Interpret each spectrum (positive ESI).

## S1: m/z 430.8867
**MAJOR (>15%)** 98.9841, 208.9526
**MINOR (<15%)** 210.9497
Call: Likely inorganic or metal-containing ion. Observed at 0.1 min.

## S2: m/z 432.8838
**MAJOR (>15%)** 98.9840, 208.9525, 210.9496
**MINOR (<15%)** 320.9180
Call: Likely inorganic or metal-containing ion. Observed at 0.2 min.

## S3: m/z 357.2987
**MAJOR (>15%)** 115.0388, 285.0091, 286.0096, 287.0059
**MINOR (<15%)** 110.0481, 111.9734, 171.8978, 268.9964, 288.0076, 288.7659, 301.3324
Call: C21H41O4+; most likely C21H40O4 as [M+H]+. No structure assigned. Observed at 0.2 min.

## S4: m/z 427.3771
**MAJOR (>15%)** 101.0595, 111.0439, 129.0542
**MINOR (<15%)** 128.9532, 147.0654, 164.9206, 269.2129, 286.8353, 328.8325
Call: C26H51O4+; most likely C26H50O4 as [M+H]+. No structure assigned. Observed at 0.5 min.
Chance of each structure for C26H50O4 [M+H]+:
- bis(8-methylnonyl) hexanedioate, CC(C)CCCCCCCOC(=O)CCCCC(=O)OCCCCCCCC(C)C 0.21
- didecyl hexanedioate, CCCCCCCCCCOC(=O)CCCCC(=O)OCCCCCCCCCC 0.08
- bis(5-methyl-2-propan-2-ylhexyl) hexanedioate, CC(C)CCC(COC(=O)CCCCC(=O)OCC(CCC(C)C)C(C)C)C(C)C 0.03
- not listed 0.68
Annotated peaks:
- 101.0595 = C5H9O2+
- 111.0439 = C6H7O2+
- 129.0542 = C6H9O3+
- 147.0654 = C6H11O4+

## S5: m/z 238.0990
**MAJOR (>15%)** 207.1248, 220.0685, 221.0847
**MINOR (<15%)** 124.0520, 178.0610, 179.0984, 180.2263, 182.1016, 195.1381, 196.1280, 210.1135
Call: The ion is C13H17ClNO+. A better scan would help confirm this. Much of the strong signal is not assigned to this ion. Observed at 0.7 min.

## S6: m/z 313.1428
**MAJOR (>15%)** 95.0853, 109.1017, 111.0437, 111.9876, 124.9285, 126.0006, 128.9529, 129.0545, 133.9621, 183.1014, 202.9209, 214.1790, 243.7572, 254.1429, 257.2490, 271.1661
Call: Ion formula probably C19H21O4+. A better scan would help confirm this. Observed at 0.8 min.

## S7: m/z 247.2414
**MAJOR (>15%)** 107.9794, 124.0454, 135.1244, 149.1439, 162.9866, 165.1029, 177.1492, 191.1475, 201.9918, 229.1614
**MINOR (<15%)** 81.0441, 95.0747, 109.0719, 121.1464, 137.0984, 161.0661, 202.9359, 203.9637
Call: The ion is C18H31+. A better scan would help confirm this. Much of the strong signal is not assigned to this ion. Observed at 1.4 min.

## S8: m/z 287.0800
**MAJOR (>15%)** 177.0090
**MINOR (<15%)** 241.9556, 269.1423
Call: Tentative formulas, best first: C10H15N4O4S+ (41% of fragment height). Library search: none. Observed at 1.6 min.

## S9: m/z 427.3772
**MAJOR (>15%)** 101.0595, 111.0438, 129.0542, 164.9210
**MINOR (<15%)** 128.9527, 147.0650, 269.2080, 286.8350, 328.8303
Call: C26H51O4+; most likely C26H50O4 as [M+H]+. No structure assigned. Observed at 1.6 min.
Chance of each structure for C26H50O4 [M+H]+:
- bis(8-methylnonyl) hexanedioate, CC(C)CCCCCCCOC(=O)CCCCC(=O)OCCCCCCCC(C)C 0.21
- didecyl hexanedioate, CCCCCCCCCCOC(=O)CCCCC(=O)OCCCCCCCCCC 0.08
- bis(5-methyl-2-propan-2-ylhexyl) hexanedioate, CC(C)CCC(COC(=O)CCCCC(=O)OCC(CCC(C)C)C(C)C)C(C)C 0.03
- not listed 0.68
Annotated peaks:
- 101.0595 = C5H9O2+
- 111.0438 = C6H7O2+
- 129.0542 = C6H9O3+
- 147.0650 = C6H11O4+

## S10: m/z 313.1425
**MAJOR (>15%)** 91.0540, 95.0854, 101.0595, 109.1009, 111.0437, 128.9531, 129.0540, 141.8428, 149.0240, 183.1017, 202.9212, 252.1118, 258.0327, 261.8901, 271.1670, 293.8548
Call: Ion formula probably C19H21O4+. A better scan would help confirm this. Observed at 1.9 min.
Annotated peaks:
- 91.0540 = C7H7+
- 95.0854 = C7H11+
- 101.0595 = C5H9O2+
- 109.1009 = C8H13+
- 111.0437 = C6H7O2+
- 129.0540 = C6H9O3+
- 149.0240 = C8H5O3+
- 183.1017 = C10H15O3+

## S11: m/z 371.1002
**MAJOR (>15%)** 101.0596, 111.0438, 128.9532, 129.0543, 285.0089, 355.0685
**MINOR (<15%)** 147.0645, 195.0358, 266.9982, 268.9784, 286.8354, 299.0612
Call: Likely siloxane background ion. Observed at 2.2 min.

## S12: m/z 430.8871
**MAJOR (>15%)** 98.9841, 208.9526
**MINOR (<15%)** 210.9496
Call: Likely inorganic or metal-containing ion. Observed at 2.4 min.

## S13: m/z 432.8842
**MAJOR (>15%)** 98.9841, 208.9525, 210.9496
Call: Likely inorganic or metal-containing ion. Observed at 2.4 min.

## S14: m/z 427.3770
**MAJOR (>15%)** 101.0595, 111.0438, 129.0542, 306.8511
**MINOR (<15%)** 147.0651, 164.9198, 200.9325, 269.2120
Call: C26H51O4+; most likely C26H50O4 as [M+H]+. No structure assigned. Class: Fatty Acyls. Observed at 2.6 min.
Chance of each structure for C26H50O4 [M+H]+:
- bis(8-methylnonyl) hexanedioate, CC(C)CCCCCCCOC(=O)CCCCC(=O)OCCCCCCCC(C)C 0.21
- didecyl hexanedioate, CCCCCCCCCCOC(=O)CCCCC(=O)OCCCCCCCCCC 0.08
- bis(5-methyl-2-propan-2-ylhexyl) hexanedioate, CC(C)CCC(COC(=O)CCCCC(=O)OCC(CCC(C)C)C(C)C)C(C)C 0.03
- not listed 0.68
Annotated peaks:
- 101.0595 = C5H9O2+
- 111.0438 = C6H7O2+
- 129.0542 = C6H9O3+
- 147.0651 = C6H11O4+
- 269.2120 = C16H29O3+

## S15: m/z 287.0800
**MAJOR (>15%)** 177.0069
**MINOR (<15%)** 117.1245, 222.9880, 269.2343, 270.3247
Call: Tentative formulas, best first: C9H21O6P2+ (33% of fragment height). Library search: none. Observed at 2.7 min.

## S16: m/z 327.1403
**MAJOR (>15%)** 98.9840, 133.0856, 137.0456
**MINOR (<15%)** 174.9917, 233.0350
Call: Small ions: 137.0456 C5H5N4O+, 133.0856 C6H13O3+. No confident formula. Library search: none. Observed at 2.8 min.

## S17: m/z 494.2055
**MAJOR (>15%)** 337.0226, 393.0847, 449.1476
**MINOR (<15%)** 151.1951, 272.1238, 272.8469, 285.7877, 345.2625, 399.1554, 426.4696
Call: Precursor loses C2H7N to 449.1476. Tentative formulas, best first: C21H38NO8P2+ (74% of fragment height). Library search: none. Observed at 2.8 min.

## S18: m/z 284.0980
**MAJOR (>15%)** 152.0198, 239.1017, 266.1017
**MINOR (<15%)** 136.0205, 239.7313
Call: C10H14N5O5+; most likely C10H13N5O5 as [M+H]+. No structure assigned. A better scan would help confirm this. Observed at 3.2 min.
Annotated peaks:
- 239.1017 = C9H13N5O3+•

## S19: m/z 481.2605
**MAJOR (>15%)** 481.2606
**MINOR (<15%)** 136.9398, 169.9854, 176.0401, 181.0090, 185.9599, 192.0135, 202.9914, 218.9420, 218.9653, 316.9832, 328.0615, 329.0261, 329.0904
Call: Ion formula probably C20H42NaO11+. Another ion of the same compound would help confirm this. Observed at 3.3 min.

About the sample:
Organism: Mus musculus
Instrument: LTQ Orbitrap Velos
Method: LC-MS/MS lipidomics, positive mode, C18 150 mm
Material: brain cortex
Time: 2 days
Strain: C57BL/6J
Treatment: West Nile virus E218A mutant
Extract: MPLEx chloroform/methanol, lipid phase
Dataset: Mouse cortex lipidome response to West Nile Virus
